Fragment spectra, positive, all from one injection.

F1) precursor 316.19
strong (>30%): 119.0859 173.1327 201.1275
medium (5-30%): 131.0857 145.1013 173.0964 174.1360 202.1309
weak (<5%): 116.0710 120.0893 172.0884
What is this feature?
Small ions: 173.1327 C13H17+, 145.1013 C11H13+, 131.0857 C10H11+, 119.0859 C9H11+. Eluted at 43.8 min.

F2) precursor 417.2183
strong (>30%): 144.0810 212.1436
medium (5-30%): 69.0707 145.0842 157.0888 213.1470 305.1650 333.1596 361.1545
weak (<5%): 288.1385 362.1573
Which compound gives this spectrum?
Small ions: 144.0810 C10H10N+, 69.0707 C5H9+. Eluted at 43.8 min.

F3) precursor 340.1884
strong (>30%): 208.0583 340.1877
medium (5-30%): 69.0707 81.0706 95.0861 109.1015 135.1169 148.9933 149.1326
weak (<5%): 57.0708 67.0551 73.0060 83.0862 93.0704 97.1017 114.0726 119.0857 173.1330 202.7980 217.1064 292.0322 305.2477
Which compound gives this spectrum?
Small ions: 173.1330 C13H17+, 119.0857 C9H11+, 109.1015 C8H13+, 97.1017 C7H13+, 95.0861 C7H11+, 93.0704 C7H9+, 83.0862 C6H11+, 81.0706 C6H9+, 69.0707 C5H9+, 67.0551 C5H7+, 57.0708 C4H9+. Eluted at 43.8 min.

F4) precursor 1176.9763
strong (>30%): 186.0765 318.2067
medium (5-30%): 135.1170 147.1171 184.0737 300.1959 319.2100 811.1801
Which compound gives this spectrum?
Small ions: 147.1171 C11H15+. Eluted at 43.9 min.

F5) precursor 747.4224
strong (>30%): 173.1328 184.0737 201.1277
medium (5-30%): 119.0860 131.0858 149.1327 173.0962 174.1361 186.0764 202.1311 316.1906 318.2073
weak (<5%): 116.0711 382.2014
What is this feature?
Small ions: 173.1328 C13H17+, 131.0858 C10H11+, 119.0860 C9H11+. Eluted at 43.9 min.

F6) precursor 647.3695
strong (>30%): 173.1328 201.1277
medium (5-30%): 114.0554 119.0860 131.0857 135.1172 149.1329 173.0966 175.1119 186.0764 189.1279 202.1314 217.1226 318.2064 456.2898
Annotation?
Small ions: 173.1328 C13H17+, 131.0857 C10H11+, 119.0860 C9H11+, 114.0554 C5H8NO2+. Eluted at 43.9 min.

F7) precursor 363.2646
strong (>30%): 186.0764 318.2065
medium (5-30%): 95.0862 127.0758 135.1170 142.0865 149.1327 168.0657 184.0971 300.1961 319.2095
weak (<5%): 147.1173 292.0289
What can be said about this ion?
Small ions: 127.0758 C7H11O2+, 95.0862 C7H11+. Eluted at 44.0 min.

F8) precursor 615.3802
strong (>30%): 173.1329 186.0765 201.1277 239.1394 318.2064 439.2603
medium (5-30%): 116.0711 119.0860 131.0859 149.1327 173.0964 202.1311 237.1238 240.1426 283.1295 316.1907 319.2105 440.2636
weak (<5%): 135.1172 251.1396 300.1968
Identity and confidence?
Small ions: 173.1329 C13H17+, 131.0859 C10H11+, 119.0860 C9H11+, 116.0711 C5H10NO2+. Eluted at 44.0 min.

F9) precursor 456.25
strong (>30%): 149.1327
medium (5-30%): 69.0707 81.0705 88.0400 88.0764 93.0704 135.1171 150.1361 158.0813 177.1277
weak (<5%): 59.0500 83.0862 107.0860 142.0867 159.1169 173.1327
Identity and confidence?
Small ions: 93.0704 C7H9+, 88.0764 C4H10NO+, 88.0400 C3H6NO2+, 81.0705 C6H9+, 69.0707 C5H9+. Eluted at 44.1 min.

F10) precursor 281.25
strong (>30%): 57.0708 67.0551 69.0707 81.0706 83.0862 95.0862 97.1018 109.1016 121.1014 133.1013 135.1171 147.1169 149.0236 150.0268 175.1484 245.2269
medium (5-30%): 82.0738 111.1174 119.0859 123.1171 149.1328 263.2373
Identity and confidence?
Small ions: 111.1174 C8H15+, 97.1018 C7H13+, 95.0862 C7H11+, 83.0862 C6H11+, 81.0706 C6H9+, 69.0707 C5H9+, 67.0551 C5H7+, 57.0708 C4H9+. Eluted at 44.2 min.

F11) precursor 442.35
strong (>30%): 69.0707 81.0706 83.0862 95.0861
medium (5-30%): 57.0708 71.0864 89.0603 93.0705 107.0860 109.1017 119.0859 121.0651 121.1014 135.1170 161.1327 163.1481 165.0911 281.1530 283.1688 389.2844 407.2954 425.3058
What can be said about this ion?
Small ions: 163.1481 C12H19+, 161.1327 C12H17+, 121.1014 C9H13+, 121.0651 C8H9O+, 119.0859 C9H11+, 109.1017 C8H13+, 107.0860 C8H11+, 95.0861 C7H11+, 93.0705 C7H9+, 89.0603 C4H9O2+, 83.0862 C6H11+, 81.0706 C6H9+, 71.0864 C5H11+, 69.0707 C5H9+, 57.0708 C4H9+. Possible markers: 89.0603 (polyethylene glycol unit). Eluted at 44.2 min.

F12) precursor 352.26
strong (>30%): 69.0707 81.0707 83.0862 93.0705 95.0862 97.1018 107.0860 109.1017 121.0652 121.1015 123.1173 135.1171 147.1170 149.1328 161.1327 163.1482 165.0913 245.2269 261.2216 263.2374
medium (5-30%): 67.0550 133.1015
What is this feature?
Small ions: 163.1482 C12H19+, 161.1327 C12H17+, 147.1170 C11H15+, 133.1015 C10H13+, 123.1173 C9H15+, 121.1015 C9H13+, 121.0652 C8H9O+, 109.1017 C8H13+, 107.0860 C8H11+, 97.1018 C7H13+, 95.0862 C7H11+, 93.0705 C7H9+, 83.0862 C6H11+, 81.0707 C6H9+, 69.0707 C5H9+, 67.0550 C5H7+. Eluted at 44.3 min.

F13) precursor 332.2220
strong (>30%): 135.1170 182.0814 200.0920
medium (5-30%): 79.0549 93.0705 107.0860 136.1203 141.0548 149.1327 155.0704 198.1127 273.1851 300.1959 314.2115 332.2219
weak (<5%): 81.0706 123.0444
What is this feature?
Small ions: 107.0860 C8H11+, 93.0705 C7H9+, 79.0549 C6H7+. Eluted at 44.3 min.

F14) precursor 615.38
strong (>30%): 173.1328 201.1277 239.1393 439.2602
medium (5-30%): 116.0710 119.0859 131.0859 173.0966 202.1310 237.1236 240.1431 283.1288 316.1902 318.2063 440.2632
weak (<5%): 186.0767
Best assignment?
Small ions: 173.1328 C13H17+, 131.0859 C10H11+, 119.0859 C9H11+, 116.0710 C5H10NO2+. Eluted at 44.4 min.

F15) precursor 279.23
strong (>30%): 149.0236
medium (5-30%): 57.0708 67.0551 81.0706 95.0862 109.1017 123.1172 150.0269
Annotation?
Small ions: 67.0551 C5H7+, 57.0708 C4H9+. Eluted at 44.4 min.

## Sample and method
Source: Aspergillus aculeatus
Acquired on: Q Exactive
Study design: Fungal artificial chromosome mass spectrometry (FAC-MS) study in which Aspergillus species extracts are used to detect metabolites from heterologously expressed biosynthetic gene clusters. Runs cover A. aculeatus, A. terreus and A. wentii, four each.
Title: FAC-MS A terreus
Keywords: FAC-MS
